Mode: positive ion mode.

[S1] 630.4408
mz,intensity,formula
57.0702,26,C4H9+
59.0494,9,C3H7O+
69.0699,3,
71.0856,47,C5H11+
73.0284,100,C3H5O2+
73.0648,6,C4H9O+
85.1012,16,C6H13+
87.0440,7,C4H7O2+
89.0597,52,C4H9O2+
95.0855,3,
97.1012,3,
101.0597,14,C5H9O2+
117.0546,4,
117.0909,7,C6H13O2+
125.0960,3,
133.0859,26,C6H13O3+
171.1743,4,
177.1120,11,C8H17O4+
205.1067,10,C9H17O5+
215.2006,7,C13H27O2+
259.2268,4,
630.4451,19,C30H64NO12+ (precursor)
Best ion formula, uncertain: C30H64NO12+. This scan alone may not settle the call. Estimated probability 0.64. Observed at 6.7 min.
Structure candidates for C30H60O12 [M+NH4]+, most likely first: 0.36 CCCCCCCCCCOCCOCCOCCOCCOCCOCCOCCOCCOCCOCC(=O)O; 0.64 none of these

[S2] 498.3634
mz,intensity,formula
57.0702,55,C4H9+
59.0494,18,C3H7O+
69.0699,3,
71.0856,100,C5H11+
73.0284,81,C3H5O2+
73.0648,4,C4H9O+
85.1011,13,C6H13+
87.0440,3,
89.0596,57,C4H9O2+
103.0753,4,
113.1324,5,C8H17+
133.0858,33,C6H13O3+
171.1742,12,C11H23O+
177.1120,13,C8H17O4+
205.1069,12,C9H17O5+
215.2005,8,C13H27O2+
259.2266,3,
283.1749,15,C12H27O7+
311.1699,4,
327.2013,5,C14H31O8+ loss of C10H21NO
453.3420,9,C23H49O8+ loss of CH3NO
498.3640,16,C24H52NO9+ (precursor)
Likely formula C24H48O9 ([M+NH4]+, ion C24H52NO9+). This scan alone may not settle the call. Estimated probability 0.86. Observed at 6.7 min.
Structure candidates for C24H48O9 [M+NH4]+, most likely first: 0.47 CCCCCCCCCCOCCOCCOCCOCCOCCOCCOCC(=O)O; 0.53 none of these

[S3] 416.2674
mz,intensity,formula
55.0546,7,C4H7+
57.0702,34,C4H9+
59.0494,36,C3H7O+
69.0700,10,C5H9+
71.0856,46,C5H11+
81.0699,11,C6H9+
83.0855,11,C6H11+
85.1012,14,C6H13+
89.0597,100,C4H9O2+
95.0856,9,C7H11+
97.1012,21,C7H13+
107.0853,8,C8H11+
109.1012,8,C8H13+
117.0911,7,C6H13O2+
125.0961,26,C8H13O+
133.0859,39,C6H13O3+
151.0964,69,C6H15O4+
189.1122,18,C9H17O4+
227.1274,11,C12H19O4+ loss of C6H23NO3S
319.2841,83,C18H39O4+ loss of H3NO3S
320.2876,11,
416.2675,7,C18H42NO7S+ (precursor)
[M+NH4]+ of C18H38O7S; a weak lead is 2-[2-(2-dodecoxyethoxy)ethoxy]ethyl hydrogen sulfate, CCCCCCCCCCCCOCCOCCOCCOS(=O)(=O)O or something close to it. Estimated probability 0.57. Observed at 6.7 min.
Structure candidates for C18H38O7S [M+NH4]+, most likely first: 0.57 2-[2-(2-dodecoxyethoxy)ethoxy]ethyl hydrogen sulfate, CCCCCCCCCCCCOCCOCCOCCOS(=O)(=O)O; 0.43 none of these

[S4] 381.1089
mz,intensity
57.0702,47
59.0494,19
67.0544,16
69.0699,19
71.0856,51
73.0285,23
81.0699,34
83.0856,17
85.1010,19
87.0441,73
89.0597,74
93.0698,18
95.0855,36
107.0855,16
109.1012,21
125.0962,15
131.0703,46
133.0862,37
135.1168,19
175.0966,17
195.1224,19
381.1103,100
By mass alone: 135.1168 C10H15+, 133.0862 C6H13O3+, 131.0703 C6H11O3+, 125.0962 C8H13O+, 109.1012 C8H13+, 107.0855 C8H11+, 95.0855 C7H11+, 93.0698 C7H9+, 89.0597 C4H9O2+, 87.0441 C4H7O2+, 85.1010 C6H13+, 83.0856 C6H11+, 81.0699 C6H9+, 73.0285 C3H5O2+, 71.0856 C5H11+, 69.0699 C5H9+, 67.0544 C5H7+, 59.0494 C3H7O+, 57.0702 C4H9+. Commonly read as 133.0862 (polyethylene glycol unit), 89.0597 (polyethylene glycol unit), though other structures fit. Observed at 6.7 min.

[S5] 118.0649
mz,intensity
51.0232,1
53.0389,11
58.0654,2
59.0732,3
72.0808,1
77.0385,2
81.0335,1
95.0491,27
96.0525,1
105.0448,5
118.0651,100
Best ion formula, uncertain: C8H8N+. Observed at 6.7 min.

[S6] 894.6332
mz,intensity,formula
69.0700,2,
71.0856,100,C5H11+
72.0889,2,
73.0648,2,
87.0440,17,C4H7O2+
89.0596,63,C4H9O2+
97.1011,3,
101.0960,3,
113.1324,6,C8H17+
117.0909,14,C6H13O2+
130.0862,4,
131.0703,5,C6H11O3+
133.0859,50,C6H13O3+
171.1742,15,C11H23O+
175.0967,4,
177.1120,19,C8H17O4+
212.2009,3,
221.1379,3,
229.2161,22,C14H29O2+
283.1751,2,
591.3583,6,C26H55O14+
894.6437,9,C43H92NO17+ (precursor)
[M+NH4]+ of C43H88O17; a weak lead is CCCCCCCCCCCOCCOCCOCCOCCOCCOCCOCCOCCOCCOCCOCCOCCOCCOCCOCCOCCO or something close to it. This scan alone may not settle the call. Estimated probability 0.52. Observed at 6.7 min.
Structure candidates for C43H88O17 [M+NH4]+, most likely first: 0.52 CCCCCCCCCCCOCCOCCOCCOCCOCCOCCOCCOCCOCCOCCOCCOCCOCCOCCOCCOCCO; 0.48 none of these

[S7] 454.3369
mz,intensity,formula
57.0702,54,C4H9+
59.0494,18,C3H7O+
69.0700,5,C5H9+
71.0856,100,C5H11+
73.0284,87,C3H5O2+
73.0648,6,C4H9O+
83.0855,4,
85.1011,22,C6H13+
89.0596,94,C4H9O2+
113.1323,5,C8H17+
127.1480,4,
133.0858,50,C6H13O3+
171.1742,13,C11H23O+
177.1120,16,C8H17O4+
205.1071,5,C9H17O5+
215.2004,13,C13H27O2+
239.1488,11,C10H23O6+
259.2267,5,C15H31O3+ loss of C7H17NO5
283.1749,13,C12H27O7+ loss of C10H21NO
409.3157,30,C21H45O7+ loss of CH3NO
410.3194,4,
454.3374,16,C22H48NO8+ (precursor)
Best ion formula, uncertain: C22H48NO8+. Estimated probability 0.53. Observed at 6.7 min.

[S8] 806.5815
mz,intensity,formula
57.0701,57,C4H9+
59.0494,35,C3H7O+
71.0855,100,C5H11+
72.0889,3,
87.0440,11,C4H7O2+
89.0596,50,C4H9O2+
101.0960,3,
113.1324,6,C8H17+
117.0909,12,C6H13O2+
130.0862,3,
131.0702,3,
133.0858,36,C6H13O3+
171.1742,15,C11H23O+
175.0966,3,
177.1120,14,C8H17O4+
212.2006,2,
221.1381,2,
229.2160,22,C14H29O2+
230.2194,2,
503.3063,5,C22H47O12+
806.5848,5,C39H84NO15+ (precursor)
[M+NH4]+ of C39H80O15; a weak lead is CCCCCCCCCCCOCCOCCOCCOCCOCCOCCOCCOCCOCCOCCOCCOCCOCCOCCO or something close to it. Class: Organooxygen compounds. Estimated probability 0.51. Observed at 6.7 min.
Structure candidates for C39H80O15 [M+NH4]+, most likely first: 0.38 CCCCCCCCCCCOCCOCCOCCOCCOCCOCCOCCOCCOCCOCCOCCOCCOCCOCCO; 0.62 none of these

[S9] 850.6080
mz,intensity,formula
59.0494,39,C3H7O+
69.0699,2,
71.0855,100,C5H11+
72.0888,3,
87.0440,14,C4H7O2+
89.0596,59,C4H9O2+
101.0961,3,
113.1324,6,C8H17+
117.0909,16,C6H13O2+
130.0862,5,
131.0701,4,C6H11O3+
133.0858,45,C6H13O3+
171.1741,16,C11H23O+
175.0965,3,
177.1120,15,C8H17O4+
212.2007,3,
221.1381,4,
229.2160,23,C14H29O2+
283.1751,2,
547.3318,6,C24H51O13+
850.6171,6,C41H88NO16+ (precursor)
Best ion formula, uncertain: C41H88NO16+. Estimated probability 0.56. Observed at 6.7 min.
Structure candidates for C41H84O16 [M+NH4]+, most likely first: 0.14 CCCCCCCCOCC(C)OCC(C)OCC(C)OCCOCCOCCOCCOCCOCCOCCOCCOCCOCCOCCOCCO (in silico); 0.86 none of these

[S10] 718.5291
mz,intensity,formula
57.0701,61,C4H9+
59.0494,40,C3H7O+
71.0855,100,C5H11+
72.0888,3,
87.0440,7,C4H7O2+
89.0596,41,C4H9O2+
101.0961,3,
113.1324,6,C8H17+
117.0909,11,C6H13O2+
131.0701,2,
133.0858,31,C6H13O3+
171.1742,16,C11H23O+
177.1120,11,C8H17O4+
221.1384,2,
229.2160,22,C14H29O2+
230.2195,2,
415.2536,7,C18H39O10+
718.5310,5,C35H76NO13+ (precursor)
Best ion formula, uncertain: C35H76NO13+. Estimated probability 0.56. Observed at 6.7 min.
Structure candidates for C35H72O13 [M+NH4]+, most likely first: 0.21 CCCCCCCCOCC(C)OCC(C)OCC(C)OCCOCCOCCOCCOCCOCCOCCOCCOCCO (in silico); 0.79 none of these

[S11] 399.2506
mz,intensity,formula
55.0545,23,C4H7+
57.0701,62,C4H9+ (*CCCC)
59.0494,6,C3H7O+
67.0543,4,
71.0855,4,C5H11+
81.0698,4,C6H9+
83.0854,29,C6H11+
89.0596,6,C4H9O2+
95.0855,5,C7H11+
97.1011,6,C7H13+
98.9841,12,H4O4P+
101.0961,43,C6H13O+ (*CCOCCCC)
109.1011,5,C8H13+
124.9996,4,C2H6O4P+
125.0961,6,C8H13O+
142.1226,4,
143.0102,14,C2H8O5P+
189.1120,4,C9H17O4+
199.0729,100,C6H16O5P+
200.0761,4,
299.1614,51,C12H28O6P+ (*OP(=O)(OCCOCCCC)OCCOCCCC)
300.1652,4,
Likely Tri(butoxyethyl)phosphate, CCCCOCCOP(=O)(OCCOCCCC)OCCOCCCC (C18H39O7P, [M+H]+). Estimated probability 0.79. Observed at 6.8 min.
Structure candidates for C18H39O7P [M+H]+, most likely first: 0.79 Tri(butoxyethyl)phosphate, CCCCOCCOP(=O)(OCCOCCCC)OCCOCCCC; 0.21 none of these

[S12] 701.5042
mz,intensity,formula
57.0701,62,C4H9+
59.0494,40,C3H7O+
71.0856,100,C5H11+
81.0699,6,C6H9+
83.0855,7,C6H11+
87.0440,31,C4H7O2+
89.0596,84,C4H9O2+
95.0854,6,C7H11+
97.1011,6,C7H13+
117.0910,15,C6H13O2+
125.0961,6,C8H13O+
130.0861,6,
131.0702,7,C6H11O3+
133.0858,56,C6H13O3+
163.0752,12,C10H11O2+
171.1742,8,C11H23O+
175.0965,6,C8H15O4+
177.1121,16,C8H17O4+
189.1121,5,C9H17O4+
213.1848,26,C13H25O2+
227.1273,6,C12H19O4+
229.2160,14,C14H29O2+
Likely formula C35H72O13 ([M+H]+, ion C35H73O13+). This scan alone may not settle the call. Estimated probability 0.86. Observed at 6.8 min.
Structure candidates for C35H72O13 [M+H]+, most likely first: 0.39 CCCCCCCCCCCOCCOCCOCCOCCOCCOCCOCCOCCOCCOCCOCCOCCO; 0.61 none of these

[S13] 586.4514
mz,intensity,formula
57.0701,58,C4H9+
59.0494,38,C3H7O+
71.0855,100,C5H11+
72.0888,3,
87.0440,4,
89.0596,32,C4H9O2+
101.0961,3,
113.1324,6,C8H17+
117.0909,12,C6H13O2+
133.0858,21,C6H13O3+
171.1742,18,C11H23O+
177.1120,11,C8H17O4+
229.2160,27,C14H29O2+
230.2194,2,
283.1748,10,C12H27O7+
341.2166,5,C15H33O8+
586.4534,5,C29H64NO10+ (precursor)
[M+NH4]+ of C29H60O10; a weak lead is CCCCCCCCCCCOCCOCCOCCOCCOCCOCCOCCOCCOCCO or something close to it. Estimated probability 0.51. Observed at 6.8 min.

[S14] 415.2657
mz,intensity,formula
57.0702,1,C4H9+
71.0855,1,C5H11+
89.0596,1,C4H9O2+
97.1011,1,C7H13+
119.0851,1,C9H11+
125.0958,1,C8H13O+
283.2629,1,C18H35O2+ loss of C2H5NaO5
369.2620,1,C19H38NaO5+ loss of CH2O2
415.2651,100,C20H40NaO7+ (precursor)
Likely formula C20H40O7 ([M+Na]+, ion C20H40NaO7+). This ion alone may not settle the call. Estimated probability 0.76. Observed at 6.8 min.

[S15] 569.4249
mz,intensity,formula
57.0701,62,C4H9+
59.0494,40,C3H7O+
71.0855,100,C5H11+
81.0698,4,
83.0855,4,
85.1011,5,C6H13+
87.0440,15,C4H7O2+
89.0596,61,C4H9O2+
95.0854,4,C7H11+
97.1011,5,C7H13+
109.1011,4,
117.0909,12,C6H13O2+
125.0960,5,C8H13O+
130.0862,4,
133.0858,35,C6H13O3+
171.1742,8,C11H23O+
177.1120,12,C8H17O4+
189.1118,4,C9H17O4+
199.1691,8,C12H23O2+
213.1846,28,C13H25O2+
229.2159,12,C14H29O2+
283.1749,6,C12H27O7+
Best ion formula, uncertain: C29H61O10+. Estimated probability 0.71. Observed at 6.8 min.

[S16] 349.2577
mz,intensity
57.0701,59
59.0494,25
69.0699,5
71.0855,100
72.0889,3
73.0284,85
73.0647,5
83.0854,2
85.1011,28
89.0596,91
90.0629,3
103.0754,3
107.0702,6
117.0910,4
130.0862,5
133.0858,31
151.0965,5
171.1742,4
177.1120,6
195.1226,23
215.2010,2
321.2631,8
Formula candidates: C18H37O6+ 0.84. Top candidate: [M+H]+ of C18H36O6. Under C18H37O6+: fragment formulas: 321.2631 C17H37O5+, 195.1226 C8H19O5+, 177.1120 C8H17O4+, 171.1742 C11H23O+, 151.0965 C6H15O4+, 133.0858 C6H13O3+, 107.0702 C4H11O3+, 89.0596 C4H9O2+, 85.1011 C6H13+, 73.0647 C4H9O+, 73.0284 C3H5O2+, 71.0855 C5H11+, 69.0699 C5H9+, 59.0494 C3H7O+, 57.0701 C4H9+. Observed at 6.8 min.

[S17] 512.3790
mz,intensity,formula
57.0701,25,C4H9+
59.0493,12,C3H7O+
71.0855,43,C5H11+
73.0283,3,
73.0647,2,
85.1011,9,C6H13+
87.0440,100,C4H7O2+
88.0473,2,
89.0596,24,C4H9O2+
103.0389,8,C4H7O3+
117.0908,4,C6H13O2+
131.0701,3,
133.0858,11,C6H13O3+
171.1741,6,C11H23O+
177.1120,4,
191.0914,2,
215.2006,2,
219.1222,2,
229.2160,7,C14H29O2+
512.3785,7,C25H54NO9+ (precursor)
Likely formula C25H50O9 ([M+NH4]+, ion C25H54NO9+). This scan alone may not settle the call. Estimated probability 0.88. Observed at 6.8 min.
Structure candidates for C25H50O9 [M+NH4]+, most likely first: 0.35 CCCCCCCCCCCOCCOCCOCCOCCOCCOCCOCC(=O)O; 0.65 none of these

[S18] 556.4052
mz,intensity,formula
57.0701,60,C4H9+
59.0493,33,C3H7O+
71.0855,100,C5H11+
73.0283,5,C3H5O2+
83.0855,4,C6H11+
85.1011,14,C6H13+
87.0440,84,C4H7O2+
89.0596,44,C4H9O2+
97.1012,6,C7H13+
103.0389,23,C4H7O3+
113.1325,6,C8H17+
117.0908,11,C6H13O2+
125.0960,4,C8H13O+
131.0701,6,C6H11O3+
133.0858,27,C6H13O3+
147.0649,5,C6H11O4+
171.1740,15,C11H23O+
177.1120,9,C8H17O4+
227.1277,4,C12H19O4+
229.2159,21,C14H29O2+
235.1172,5,C10H19O6+
556.4055,9,C27H58NO10+ (precursor)
Likely formula C27H54O10 ([M+NH4]+, ion C27H58NO10+). This scan alone may not settle the call. Estimated probability 0.91. Observed at 6.8 min.

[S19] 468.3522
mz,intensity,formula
57.0701,28,C4H9+
59.0493,11,C3H7O+
69.0699,3,
71.0855,44,C5H11+
73.0283,4,
83.0854,5,C6H11+
85.1011,10,C6H13+
87.0440,100,C4H7O2+
88.0472,2,
89.0596,25,C4H9O2+
95.0855,2,
103.0389,6,C4H7O3+
117.0909,4,
133.0858,12,C6H13O3+
171.1741,6,C11H23O+
175.0965,2,
177.1120,4,
229.2159,5,C14H29O2+
283.1748,2,
427.1051,2,
451.3698,4,
468.3508,4,C23H50NO8+ (precursor)
Best ion formula, uncertain: C23H50NO8+. Estimated probability 0.51. Observed at 6.8 min.

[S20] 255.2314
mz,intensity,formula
55.0545,11,C4H7+
57.0701,33,C4H9+ loss of C12H22O2
67.0543,14,C5H7+ loss of C11H24O2
69.0699,31,C5H9+ loss of C11H22O2
71.0855,30,C5H11+ loss of C11H20O2
81.0699,25,C6H9+ loss of C10H22O2
83.0855,27,C6H11+ loss of C10H20O2
85.1011,13,C6H13+ loss of C10H18O2
93.0700,12,C7H9+ loss of C9H22O2
95.0855,25,C7H11+ loss of C9H20O2
97.1012,22,C7H13+ loss of C9H18O2
105.0333,12,
107.0854,14,C8H11+ loss of C8H20O2
109.1012,20,C8H13+ loss of C8H18O2
111.0802,12,C7H11O+ loss of C9H20O
121.1010,18,C9H13+ loss of C7H18O2
123.1167,10,C9H15+ loss of C7H16O2
135.1169,19,C10H15+ loss of C6H16O2
149.1324,15,
214.2163,100,
219.2106,26,C16H27+ loss of 2 H2O
237.2208,15,C16H29O+ loss of H2O
Composition C16H31O2+; not identified further. Estimated probability 1.00. Observed at 6.8 min.

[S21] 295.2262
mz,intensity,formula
67.0543,21,C5H7+
69.0699,23,C5H9+
71.0855,13,C5H11+
79.0542,15,C6H7+
81.0334,12,C5H5O+
81.0698,29,C6H9+
83.0854,11,C6H11+
93.0698,26,C7H9+
95.0491,21,C6H7O+
95.0854,19,C7H11+
105.0698,13,C8H9+ loss of C10H22O3
107.0854,23,C8H11+ loss of C10H20O3
109.1011,14,C8H13+ loss of C10H18O3
121.1011,12,C9H13+ loss of C9H18O3
125.0959,11,C8H13O+ loss of C10H18O2
133.1010,15,C10H13+ loss of C8H18O3
135.1167,13,C10H15+ loss of C8H16O3
147.1167,14,C11H15+ loss of C7H16O3
149.1322,12,C11H17+ loss of C7H14O3
151.1116,42,C10H15O+ loss of C8H16O2
161.1322,20,C12H17+ loss of C6H14O3
277.2158,100,C18H29O2+ loss of H2O
Likely formula C18H30O3 ([M+H]+, ion C18H31O3+). Class: Fatty Acyls. Estimated probability 0.99. Observed at 6.8 min.

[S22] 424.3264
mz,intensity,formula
57.0701,31,C4H9+
59.0494,12,C3H7O+
69.0699,4,
71.0855,46,C5H11+
73.0284,6,C3H5O2+
81.0699,3,
85.1011,10,C6H13+
87.0440,100,C4H7O2+
88.0473,2,
89.0596,25,C4H9O2+
95.0854,3,
103.0389,8,C4H7O3+
109.1011,3,
117.0908,4,
131.0338,4,C5H7O4+
133.0858,10,C6H13O3+
171.1741,6,C11H23O+
177.1120,3,
229.2158,5,C14H29O2+ loss of C7H17NO5
239.1485,4,C10H23O6+ loss of C11H23NO
407.3409,5,
424.3277,2,C21H46NO7+ (precursor)
Best ion formula, uncertain: C21H46NO7+. Estimated probability 0.51. Observed at 6.8 min.

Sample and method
Source given for the study: built environment
Instrument: Q Exactive
Preparation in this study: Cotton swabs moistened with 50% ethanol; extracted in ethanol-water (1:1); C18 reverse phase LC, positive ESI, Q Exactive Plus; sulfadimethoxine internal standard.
Setting: office building
Method: C18 positive ESI Q Exactive Plus
Extract: 50% ethanol
Surface location: building_door_handle
Material: metal surface swab
Project: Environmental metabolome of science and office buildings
Keywords: built environment
MassIVE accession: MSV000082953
